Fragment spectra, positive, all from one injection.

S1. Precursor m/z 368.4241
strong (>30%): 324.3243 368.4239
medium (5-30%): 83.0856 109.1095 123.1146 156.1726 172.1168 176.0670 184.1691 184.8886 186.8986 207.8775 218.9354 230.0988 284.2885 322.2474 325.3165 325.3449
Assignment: Best ion formula, uncertain: C25H54N+. This scan alone may not settle the call. It comes off at 628 s.

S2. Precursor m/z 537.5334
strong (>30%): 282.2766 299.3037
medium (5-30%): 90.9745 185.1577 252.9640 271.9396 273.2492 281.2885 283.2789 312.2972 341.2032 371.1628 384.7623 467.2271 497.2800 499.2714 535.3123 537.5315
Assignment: C34H69N2O2+; most likely C34H68N2O2 as [M+H]+. No structure assigned. It comes off at 629 s.

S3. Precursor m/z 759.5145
strong (>30%): 195.0017 [C3H9NaO6P+]
medium (5-30%): 108.0838 117.0889 137.1070 150.9940 189.0733 [C6H14NaO5+] 194.9655 [C2H5NaO7P+] 196.0014 197.0166 [C3H11NaO6P+] 242.0340 298.0182 425.9703 455.6544 489.4075 [C28H58O4P+] 566.5302 618.9471 757.5015 759.5087 [precursor]
Assignment: Best ion formula, uncertain: C39H77NaO10P+. It comes off at 631 s.

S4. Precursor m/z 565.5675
strong (>30%): 281.2933 [C18H37N2+] 282.2773 [C18H36NO+] 299.3072 [C18H39N2O+] 310.3112 [C20H40NO+]
medium (5-30%): 158.9641 175.0426 175.1294 210.8578 275.2746 [C20H35+] 283.2824 309.3256 [C20H41N2+] 311.3159 312.3129 327.3445 358.4364 545.3781 562.3180 563.3848
Assignment: Best ion formula, uncertain: C36H73N2O2+. Confidence 0.58. It comes off at 633 s.
Chance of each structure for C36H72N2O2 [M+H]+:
N-[2-(hexadecanoylamino)ethyl]octadecanamide, CCCCCCCCCCCCCCCCCC(=O)NCCNC(=O)CCCCCCCCCCCCCCC, p=29%
none of these, p=71%

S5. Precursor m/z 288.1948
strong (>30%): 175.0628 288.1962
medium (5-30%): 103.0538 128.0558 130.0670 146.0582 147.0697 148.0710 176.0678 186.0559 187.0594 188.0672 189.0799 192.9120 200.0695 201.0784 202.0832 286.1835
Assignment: Ion formula C18H26NO2+; adduct and structure open. It comes off at 654 s.

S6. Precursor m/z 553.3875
strong (>30%): 313.1792 [C15H30NaO3S+] 553.3876 [precursor]
medium (5-30%): 263.1955 [C15H28NaO2+] 314.1830 315.1808 550.6272 551.3467
weak (<5%): 551.6275
Assignment: Best ion formula, uncertain: C30H58NaO5S+. Confidence 0.71. It comes off at 657 s.
Chance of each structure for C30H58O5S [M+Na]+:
Didodecyl 3,3'-sulphinylbispropionate, CCCCCCCCCCCCOC(=O)CC[S+]([O-])CCC(=O)OCCCCCCCCCCCC, p=37%
none of these, p=63%

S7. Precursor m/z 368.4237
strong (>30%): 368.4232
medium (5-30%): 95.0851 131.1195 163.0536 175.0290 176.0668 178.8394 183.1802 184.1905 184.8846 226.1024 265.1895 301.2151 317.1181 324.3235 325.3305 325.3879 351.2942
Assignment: Best ion formula, uncertain: C25H54N+. This scan alone may not settle the call. It comes off at 660 s.

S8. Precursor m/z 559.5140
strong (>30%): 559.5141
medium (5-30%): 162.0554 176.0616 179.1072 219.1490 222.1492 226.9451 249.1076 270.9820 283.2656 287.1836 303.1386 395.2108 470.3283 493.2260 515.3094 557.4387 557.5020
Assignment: Best ion formula, uncertain: C34H68N2NaO2+. Another ion of the same compound would help confirm this. It comes off at 666 s.

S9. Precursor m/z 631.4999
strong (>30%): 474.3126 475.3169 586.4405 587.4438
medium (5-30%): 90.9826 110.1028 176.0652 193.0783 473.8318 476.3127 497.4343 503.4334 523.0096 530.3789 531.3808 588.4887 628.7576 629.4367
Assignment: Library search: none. Formula: undetermined. Precursor loses HNCO to 588.4887, C2H7N to 586.4405. It comes off at 712 s.

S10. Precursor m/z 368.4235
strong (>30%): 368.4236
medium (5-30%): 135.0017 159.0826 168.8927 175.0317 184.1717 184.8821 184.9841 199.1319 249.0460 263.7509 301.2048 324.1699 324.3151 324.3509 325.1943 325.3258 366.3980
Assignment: Best ion formula, uncertain: C25H54N+. This scan alone may not settle the call. It comes off at 722 s.

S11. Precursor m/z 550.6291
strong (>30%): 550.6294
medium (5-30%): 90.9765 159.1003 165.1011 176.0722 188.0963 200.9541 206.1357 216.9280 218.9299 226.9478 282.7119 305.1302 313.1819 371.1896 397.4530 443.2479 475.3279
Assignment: Best ion formula, uncertain: C38H80N+. This scan alone may not settle the call. Some main peaks are unassigned, so the spectrum may be mixed. It comes off at 728 s.

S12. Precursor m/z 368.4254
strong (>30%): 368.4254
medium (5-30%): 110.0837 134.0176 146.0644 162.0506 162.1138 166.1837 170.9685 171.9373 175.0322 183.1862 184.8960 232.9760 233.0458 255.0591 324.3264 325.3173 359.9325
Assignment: Best ion formula, uncertain: C25H54N+. This scan alone may not settle the call. It comes off at 753 s.

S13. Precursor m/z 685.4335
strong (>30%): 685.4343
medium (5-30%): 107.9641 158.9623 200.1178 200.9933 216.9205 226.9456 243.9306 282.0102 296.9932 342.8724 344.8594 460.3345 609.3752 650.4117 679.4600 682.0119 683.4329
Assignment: Best ion formula, uncertain: C42H63NaO4P+. Another ion of the same compound would help confirm this. Some main peaks are unassigned, so the spectrum may be mixed. It comes off at 778 s.

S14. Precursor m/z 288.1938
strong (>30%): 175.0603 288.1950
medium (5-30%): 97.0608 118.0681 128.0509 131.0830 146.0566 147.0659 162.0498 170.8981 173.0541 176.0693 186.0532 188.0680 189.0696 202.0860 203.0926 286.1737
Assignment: Ion formula C18H26NO2+; adduct and structure open. This scan alone may not settle the call. Some main peaks are unassigned, so the spectrum may be mixed. It comes off at 780 s.

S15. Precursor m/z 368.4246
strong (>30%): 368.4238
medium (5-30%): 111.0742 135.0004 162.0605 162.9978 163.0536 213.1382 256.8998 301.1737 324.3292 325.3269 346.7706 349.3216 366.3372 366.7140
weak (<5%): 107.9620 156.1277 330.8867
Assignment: Best ion formula, uncertain: C25H54N+. This scan alone may not settle the call. It comes off at 783 s.

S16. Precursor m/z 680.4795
strong (>30%): 439.2021 [C26H32O4P+] 495.2644 [C30H40O4P+] 496.2657 551.3285 [C34H48O4P+] 552.3298 607.3911 [C38H56O4P+] 608.3911 663.4479 [C42H64O4P+] 664.4570 677.4033
medium (5-30%): 131.0376 132.1550 170.9554 226.9491 270.9832 609.3936 665.4645 678.4129
Assignment: Likely Tris(2,4-di-tert-butylphenyl)phosphate, CC(C)(C)c1ccc(OP(=O)(Oc2ccc(C(C)(C)C)cc2C(C)(C)C)Oc2ccc(C(C)(C)C)cc2C(C)(C)C)c(C(C)(C)C)c1 or a close isomer (C42H63O4P, [M+NH4]+). Class: Organic phosphoric acids and derivatives. Confidence 0.80. It comes off at 783 s.
Chance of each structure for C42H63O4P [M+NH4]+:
Tris(2,4-di-tert-butylphenyl)phosphate, CC(C)(C)c1ccc(OP(=O)(Oc2ccc(C(C)(C)C)cc2C(C)(C)C)Oc2ccc(C(C)(C)C)cc2C(C)(C)C)c(C(C)(C)C)c1, p=41%
none of these, p=59%

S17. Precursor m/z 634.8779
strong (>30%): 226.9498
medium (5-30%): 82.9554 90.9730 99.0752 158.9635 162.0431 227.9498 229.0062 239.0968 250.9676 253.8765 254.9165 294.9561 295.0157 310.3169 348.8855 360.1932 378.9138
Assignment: Likely inorganic or metal-containing ion. This scan alone may not settle the call. Confidence 0.72. It comes off at 789 s.

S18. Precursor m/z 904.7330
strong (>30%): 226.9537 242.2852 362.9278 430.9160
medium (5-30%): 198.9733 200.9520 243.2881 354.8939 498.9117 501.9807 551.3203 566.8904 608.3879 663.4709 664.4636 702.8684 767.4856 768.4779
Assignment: Best ion formula, uncertain: C58H98NO6+. This scan alone may not settle the call. Some main peaks are unassigned, so the spectrum may be mixed. It comes off at 792 s.

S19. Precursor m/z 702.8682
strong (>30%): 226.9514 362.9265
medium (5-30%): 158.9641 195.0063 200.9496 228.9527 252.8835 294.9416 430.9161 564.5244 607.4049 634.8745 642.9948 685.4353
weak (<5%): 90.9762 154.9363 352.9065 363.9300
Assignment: Likely salt cluster ion: C10H6O16F6Na9+. This scan alone may not settle the call. Confidence 0.87. It comes off at 792 s.

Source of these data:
Sample origin: Stenotrophomonas maltophilia
Instrument: maXis
Preparation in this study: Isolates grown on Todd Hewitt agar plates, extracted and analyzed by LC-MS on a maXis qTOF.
Medium: Todd Hewitt agar
Material: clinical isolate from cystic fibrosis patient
Project: CF Strains Todd Hewitt Agar
